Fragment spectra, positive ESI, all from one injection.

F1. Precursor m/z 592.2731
1) MZ 86.060 | RelativeIntensity 23.1 | id C4H8NO+
2) MZ 120.081 | RelativeIntensity 7.7 | id C8H10N+
3) MZ 143.082 | RelativeIntensity 20.9 | id C6H11N2O2+
4) MZ 147.077 | RelativeIntensity 6.8 | id C5H11N2O3+
5) MZ 171.077 | RelativeIntensity 56.1 | id C7H11N2O3+
6) MZ 177.102 | RelativeIntensity 10.1 | id C10H13N2O+
7) MZ 188.103 | RelativeIntensity 10.9 | id C7H14N3O3+
8) MZ 242.114 | RelativeIntensity 81.9
9) MZ 285.157 | RelativeIntensity 16.0 | id C12H21N4O4+
10) MZ 313.151 | RelativeIntensity 37.7 | id C13H21N4O5+
11) MZ 388.184 | RelativeIntensity 100.0 | id C15H26N5O7+
12) MZ 418.210 | RelativeIntensity 9.9 | id C20H28N5O5+ loss of C6H10N2O4
13) MZ 446.204 | RelativeIntensity 11.4 | id C21H28N5O6+ loss of C5H10N2O3
14) MZ 517.241 | RelativeIntensity 7.2 | id C24H33N6O7+ loss of C2H5NO2
Annotation: Likely formula C26H37N7O9 ([M+H]+, ion C26H38N7O9+). Estimated probability 0.82. It comes off at 156 s.
Chance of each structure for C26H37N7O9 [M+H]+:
- 0.15 CC(NC(=O)CNC(=O)C1CC(O)CN1C(=O)C(Cc1ccccc1)NC(=O)CN)C(=O)NC(C)C(=O)NCC(=O)O (in silico)
- 0.85 something else

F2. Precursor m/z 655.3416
1) MZ 86.060 | RelativeIntensity 10.6 | id C4H8NO+
2) MZ 115.086 | RelativeIntensity 10.7 | id C5H11N2O+
3) MZ 127.086 | RelativeIntensity 25.0 | id C6H11N2O+
4) MZ 143.118 | RelativeIntensity 13.2 | id C7H15N2O+
5) MZ 155.081 | RelativeIntensity 17.1 | id C7H11N2O2+
6) MZ 171.076 | RelativeIntensity 11.4 | id C7H11N2O3+
7) MZ 215.139 | RelativeIntensity 25.4 | id C10H19N2O3+
8) MZ 260.124 | RelativeIntensity 40.5 | id C10H18N3O5+
9) MZ 318.130 | RelativeIntensity 11.7
10) MZ 357.177 | RelativeIntensity 100.0
11) MZ 368.230 | RelativeIntensity 12.2
12) MZ 371.229 | RelativeIntensity 11.6
13) MZ 414.199 | RelativeIntensity 20.3 | id C17H28N5O7+
14) MZ 655.340 | RelativeIntensity 11.4 | id precursor
Annotation: Best ion formula, uncertain: C28H47N8O10+. Estimated probability 0.58. It comes off at 157 s.

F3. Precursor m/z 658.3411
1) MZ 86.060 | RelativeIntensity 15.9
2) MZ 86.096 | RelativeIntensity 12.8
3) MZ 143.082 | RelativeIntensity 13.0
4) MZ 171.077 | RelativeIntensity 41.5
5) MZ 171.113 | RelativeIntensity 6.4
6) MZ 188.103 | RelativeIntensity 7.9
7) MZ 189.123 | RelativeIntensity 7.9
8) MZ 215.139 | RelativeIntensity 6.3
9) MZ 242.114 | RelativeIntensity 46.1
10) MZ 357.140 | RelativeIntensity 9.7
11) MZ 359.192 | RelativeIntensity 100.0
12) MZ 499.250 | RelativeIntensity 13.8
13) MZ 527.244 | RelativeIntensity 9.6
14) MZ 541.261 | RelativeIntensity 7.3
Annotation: Low-mass fragments fit 171.113 C8H15N2O2+, 171.077 C7H11N2O3+, 143.082 C6H11N2O2+, 86.096 C5H12N+, 86.060 C4H8NO+. No formula scored well. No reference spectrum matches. It comes off at 157 s.

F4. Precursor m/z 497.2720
1) MZ 70.065 | RelativeIntensity 87.0 | id C4H8N+
2) MZ 86.096 | RelativeIntensity 16.5 | id C5H12N+
3) MZ 127.087 | RelativeIntensity 78.9 | id C6H11N2O+
4) MZ 155.082 | RelativeIntensity 47.4 | id C7H11N2O2+
5) MZ 173.092 | RelativeIntensity 34.9 | id C7H13N2O3+
6) MZ 183.150 | RelativeIntensity 8.4 | id C10H19N2O+
7) MZ 213.088 | RelativeIntensity 6.4
8) MZ 215.140 | RelativeIntensity 38.5 | id C10H19N2O3+
9) MZ 226.083 | RelativeIntensity 6.3 | id C9H12N3O4+
10) MZ 230.114 | RelativeIntensity 100.0 | id C9H16N3O4+
11) MZ 250.156 | RelativeIntensity 10.5 | id C13H20N3O2+
12) MZ 272.161 | RelativeIntensity 8.1 | id C12H22N3O4+
13) MZ 325.188 | RelativeIntensity 11.3 | id C15H25N4O4+ loss of C7H12N2O3
14) MZ 497.273 | RelativeIntensity 7.8 | id precursor
Annotation: [M+H]+ of C22H36N6O7; a weak lead is CCC(C)C(NC(=O)C1CCCN1C(=O)CN)C(=O)N1CCCC1C(=O)NC(CC(N)=O)C(=O)O or something close to it. Likely class: Polypeptides. Estimated probability 0.52. It comes off at 157 s.
Chance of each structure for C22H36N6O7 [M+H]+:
- 0.20 CCC(C)C(NC(=O)C1CCCN1C(=O)CN)C(=O)N1CCCC1C(=O)NC(CC(N)=O)C(=O)O
- 0.06 CC(C)CC(NC(=O)C1CCCN1C(=O)CN)C(=O)N1CCCC1C(=O)NC(CC(N)=O)C(=O)O (in silico)
- 0.74 something else

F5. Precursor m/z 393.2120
1) MZ 70.065 | RelativeIntensity 4.9 | id C4H8N+
2) MZ 86.096 | RelativeIntensity 4.0
3) MZ 120.081 | RelativeIntensity 4.9 | id C8H10N+
4) MZ 127.087 | RelativeIntensity 2.5
5) MZ 138.053 | RelativeIntensity 4.0 | id C5H9NNaO2+
6) MZ 195.074 | RelativeIntensity 3.1
7) MZ 197.090 | RelativeIntensity 35.5 | id C7H14N2NaO3+ loss of C10H16N2O2
8) MZ 233.165 | RelativeIntensity 2.5
9) MZ 294.143 | RelativeIntensity 100.0 | id C12H21N3NaO4+ loss of C5H9NO
10) MZ 393.211 | RelativeIntensity 39.0 | id precursor
Annotation: Likely formula C17H30N4O5 ([M+Na]+, ion C17H30N4NaO5+). Estimated probability 0.83. It comes off at 158 s.
Chance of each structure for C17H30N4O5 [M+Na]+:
- 0.17 CC(C)C(N)C(=O)NCC(=O)N1CCCC1C(=O)NC(C(=O)O)C(C)C (in silico)
- 0.83 something else

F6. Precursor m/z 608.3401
1) MZ 86.060 | RelativeIntensity 41.4 | id C4H8NO+
2) MZ 86.096 | RelativeIntensity 33.0 | id C5H12N+
3) MZ 132.065 | RelativeIntensity 44.0 | id C5H10NO3+
4) MZ 136.076 | RelativeIntensity 45.3 | id C8H10NO+
5) MZ 171.077 | RelativeIntensity 67.3 | id C7H11N2O3+
6) MZ 185.165 | RelativeIntensity 25.2 | id C10H21N2O+
7) MZ 215.103 | RelativeIntensity 52.8 | id C9H15N2O4+
8) MZ 216.106 | RelativeIntensity 25.5
9) MZ 272.124 | RelativeIntensity 100.0 | id C11H18N3O5+
10) MZ 273.128 | RelativeIntensity 76.0 | id C20H17O+
11) MZ 385.172 | RelativeIntensity 28.6 | id C16H25N4O7+
12) MZ 386.175 | RelativeIntensity 44.1
13) MZ 403.183 | RelativeIntensity 36.3 | id C16H27N4O8+
14) MZ 404.186 | RelativeIntensity 55.4
Annotation: Best ion formula, uncertain: C28H46N7O8+. This scan alone may not settle the call. Estimated probability 0.79. It comes off at 158 s.

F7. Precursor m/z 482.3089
1) MZ 70.065 | RelativeIntensity 98.9 | id C4H8N+
2) MZ 112.087 | RelativeIntensity 17.2 | id C5H10N3+
3) MZ 115.087 | RelativeIntensity 10.7 | id C5H11N2O+
4) MZ 126.128 | RelativeIntensity 20.7 | id C8H16N+
5) MZ 140.082 | RelativeIntensity 10.2 | id C6H10N3O+
6) MZ 175.119 | RelativeIntensity 17.0 | id C6H15N4O2+
7) MZ 181.134 | RelativeIntensity 14.9 | id C10H17N2O+
8) MZ 183.150 | RelativeIntensity 34.3 | id C10H19N2O+
9) MZ 211.145 | RelativeIntensity 40.2 | id C11H19N2O2+
10) MZ 212.140 | RelativeIntensity 15.3 | id C10H18N3O2+
11) MZ 255.146 | RelativeIntensity 60.4 | id C11H19N4O3+
12) MZ 329.194 | RelativeIntensity 10.5 | id C13H25N6O4+ loss of C9H15NO
13) MZ 366.215 | RelativeIntensity 16.4 | id C17H28N5O4+ loss of C5H12N2O
14) MZ 482.310 | RelativeIntensity 100.0 | id precursor
Annotation: Likely formula C22H39N7O5 ([M+H]+, ion C22H40N7O5+). This scan alone may not settle the call. Estimated probability 0.73. It comes off at 158 s.

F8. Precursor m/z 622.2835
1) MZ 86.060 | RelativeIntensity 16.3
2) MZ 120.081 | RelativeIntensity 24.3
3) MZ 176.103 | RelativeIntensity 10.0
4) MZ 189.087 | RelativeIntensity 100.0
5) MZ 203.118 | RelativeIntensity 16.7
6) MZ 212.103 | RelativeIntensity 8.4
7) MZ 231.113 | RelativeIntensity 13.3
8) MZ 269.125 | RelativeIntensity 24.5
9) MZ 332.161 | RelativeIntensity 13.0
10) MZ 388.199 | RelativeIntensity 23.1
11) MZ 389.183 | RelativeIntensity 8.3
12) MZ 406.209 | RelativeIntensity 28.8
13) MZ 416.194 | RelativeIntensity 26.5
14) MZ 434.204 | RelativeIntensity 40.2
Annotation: Low-mass fragments fit 120.081 C8H10N+, 86.060 C4H8NO+. Possible markers: 120.081 (phenylalanine immonium). No formula scored well. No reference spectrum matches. It comes off at 159 s.

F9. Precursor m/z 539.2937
1) MZ 86.060 | RelativeIntensity 26.9 | id C4H8NO+
2) MZ 171.079 | RelativeIntensity 22.3 | id C10H9N3+•
3) MZ 198.091 | RelativeIntensity 87.5 | id C13H12NO+
4) MZ 211.108 | RelativeIntensity 23.8 | id C10H15N2O3+
5) MZ 216.102 | RelativeIntensity 15.6 | id C13H14NO2+
6) MZ 234.113 | RelativeIntensity 99.3 | id C13H16NO3+
7) MZ 252.123 | RelativeIntensity 21.7 | id C13H18NO4+
8) MZ 260.124 | RelativeIntensity 56.6 | id C10H18N3O5+
9) MZ 311.139 | RelativeIntensity 100.0
10) MZ 329.150 | RelativeIntensity 16.5 | id C18H21N2O4+
11) MZ 339.134 | RelativeIntensity 20.3
12) MZ 485.202 | RelativeIntensity 65.3
13) MZ 503.213 | RelativeIntensity 20.4
14) MZ 539.293 | RelativeIntensity 24.2 | id precursor
Annotation: Likely formula C23H38N8O7 ([M+H]+, ion C23H39N8O7+). Likely class: Polypeptides. This scan alone may not settle the call. Estimated probability 0.87. It comes off at 159 s.

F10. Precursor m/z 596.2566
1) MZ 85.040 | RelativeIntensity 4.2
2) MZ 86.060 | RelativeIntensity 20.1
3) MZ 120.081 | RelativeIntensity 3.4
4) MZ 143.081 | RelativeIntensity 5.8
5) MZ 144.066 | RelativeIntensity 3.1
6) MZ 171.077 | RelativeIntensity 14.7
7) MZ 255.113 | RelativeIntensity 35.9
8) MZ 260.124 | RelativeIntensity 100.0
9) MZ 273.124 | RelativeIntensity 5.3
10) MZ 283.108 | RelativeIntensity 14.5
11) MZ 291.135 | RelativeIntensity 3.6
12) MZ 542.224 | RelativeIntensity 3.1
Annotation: Low-mass fragments fit 171.077 C7H11N2O3+, 143.081 C6H11N2O2+, 86.060 C4H8NO+. No formula scored well. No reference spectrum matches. It comes off at 159 s.

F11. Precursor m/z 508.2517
1) MZ 86.096 | RelativeIntensity 12.2 | id C5H12N+
2) MZ 110.071 | RelativeIntensity 100.0 | id C5H8N3+
3) MZ 120.081 | RelativeIntensity 26.7 | id C8H10N+
4) MZ 132.065 | RelativeIntensity 27.9 | id C5H10NO3+
5) MZ 145.097 | RelativeIntensity 7.6 | id C6H13N2O2+
6) MZ 155.081 | RelativeIntensity 8.3 | id C7H11N2O2+
7) MZ 177.102 | RelativeIntensity 10.2 | id C10H13N2O+
8) MZ 209.103 | RelativeIntensity 9.8 | id C9H13N4O2+
9) MZ 212.103 | RelativeIntensity 26.1 | id C9H14N3O3+
10) MZ 227.114 | RelativeIntensity 37.6 | id C9H15N4O3+
11) MZ 349.187 | RelativeIntensity 17.7 | id C17H25N4O4+ loss of C5H9N3O3
12) MZ 391.209 | RelativeIntensity 13.6 | id C18H27N6O4+ loss of C4H7NO3
13) MZ 419.204 | RelativeIntensity 9.2 | id C19H27N6O5+ loss of C3H7NO2
14) MZ 508.251 | RelativeIntensity 17.1 | id precursor
Annotation: Best ion formula, uncertain: C22H34N7O7+. Estimated probability 0.59. It comes off at 160 s.

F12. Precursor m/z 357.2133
1) MZ 70.065 | RelativeIntensity 100.0 | id C4H8N+
2) MZ 86.096 | RelativeIntensity 2.1
3) MZ 101.071 | RelativeIntensity 2.6
4) MZ 127.087 | RelativeIntensity 12.1 | id C6H11N2O+
5) MZ 129.066 | RelativeIntensity 2.1
6) MZ 155.082 | RelativeIntensity 4.7 | id C7H11N2O2+
7) MZ 183.149 | RelativeIntensity 6.7 | id C10H19N2O+ loss of C6H10N2O4
8) MZ 229.155 | RelativeIntensity 46.4 | id C11H21N2O3+ loss of C5H8N2O2
9) MZ 286.177 | RelativeIntensity 2.5
Annotation: [M+H]+ of C16H28N4O5; a weak lead is CCC(C)C(NC(=O)C1CCCN1C(=O)CNC(=O)C(C)N)C(=O)O or something close to it. Likely class: Polypeptides. Estimated probability 0.52. It comes off at 160 s.
Chance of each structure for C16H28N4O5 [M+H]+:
- 0.12 CCC(C)C(NC(=O)C1CCCN1C(=O)CNC(=O)C(C)N)C(=O)O
- 0.03 CC(C)CC(NC(=O)C1CCCN1C(=O)CNC(=O)C(C)N)C(=O)O (in silico)
- 0.85 something else

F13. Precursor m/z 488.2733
1) MZ 70.065 | RelativeIntensity 9.2 | id C4H8N+
2) MZ 72.081 | RelativeIntensity 49.1 | id C4H10N+
3) MZ 86.060 | RelativeIntensity 9.8 | id C4H8NO+
4) MZ 86.096 | RelativeIntensity 25.1 | id C5H12N+
5) MZ 132.065 | RelativeIntensity 49.1 | id C5H10NO3+
6) MZ 143.118 | RelativeIntensity 80.3 | id C7H15N2O+
7) MZ 159.113 | RelativeIntensity 25.0 | id C7H15N2O2+
8) MZ 171.113 | RelativeIntensity 22.8 | id C8H15N2O2+
9) MZ 219.098 | RelativeIntensity 19.8 | id C8H15N2O5+
10) MZ 240.134 | RelativeIntensity 100.0 | id C11H18N3O3+
11) MZ 258.145 | RelativeIntensity 23.2 | id C11H20N3O4+
12) MZ 294.181 | RelativeIntensity 10.2 | id C15H24N3O3+ loss of C6H14N2O5
13) MZ 311.208 | RelativeIntensity 16.3
14) MZ 339.202 | RelativeIntensity 38.5
Annotation: Likely formula C21H37N5O8 ([M+H]+, ion C21H38N5O8+). Estimated probability 0.79. It comes off at 161 s.

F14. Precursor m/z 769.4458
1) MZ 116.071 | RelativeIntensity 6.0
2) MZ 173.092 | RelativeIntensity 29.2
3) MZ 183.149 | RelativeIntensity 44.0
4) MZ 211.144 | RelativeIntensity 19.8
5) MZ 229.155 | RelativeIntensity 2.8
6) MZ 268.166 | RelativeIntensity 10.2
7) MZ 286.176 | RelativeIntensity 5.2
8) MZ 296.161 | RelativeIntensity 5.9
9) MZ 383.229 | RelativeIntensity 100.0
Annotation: Low-mass fragments fit 173.092 C7H13N2O3+, 116.071 C5H10NO2+. No formula scored well. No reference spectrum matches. It comes off at 162 s.

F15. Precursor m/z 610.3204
1) MZ 127.087 | RelativeIntensity 23.1 | id C6H11N2O+
2) MZ 132.066 | RelativeIntensity 8.7 | id C5H10NO3+
3) MZ 155.082 | RelativeIntensity 14.6 | id C7H11N2O2+
4) MZ 183.150 | RelativeIntensity 22.8 | id C10H19N2O+
5) MZ 212.104 | RelativeIntensity 9.7 | id C9H14N3O3+
6) MZ 229.119 | RelativeIntensity 100.0 | id C10H17N2O4+
7) MZ 269.125 | RelativeIntensity 5.6 | id C11H17N4O4+
8) MZ 286.141 | RelativeIntensity 22.3
9) MZ 297.193 | RelativeIntensity 13.1 | id C14H25N4O3+
10) MZ 325.188 | RelativeIntensity 5.8 | id C15H25N4O4+
11) MZ 354.214 | RelativeIntensity 10.9 | id C16H28N5O4+
12) MZ 382.210 | RelativeIntensity 8.8 | id C17H28N5O5+
13) MZ 479.261 | RelativeIntensity 4.6 | id C22H35N6O6+ loss of C5H9NO3
14) MZ 610.322 | RelativeIntensity 4.8 | id precursor
Annotation: Likely formula C27H43N7O9 ([M+H]+, ion C27H44N7O9+). Likely class: Polypeptides. Estimated probability 0.83. It comes off at 163 s.

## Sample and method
Organism or sample type: Burkholderia
Instrument: Orbitrap ID-X
Medium: 2S4G
Method: Orbitrap ID-X LC-MS/MS
Extract: butanol
Study: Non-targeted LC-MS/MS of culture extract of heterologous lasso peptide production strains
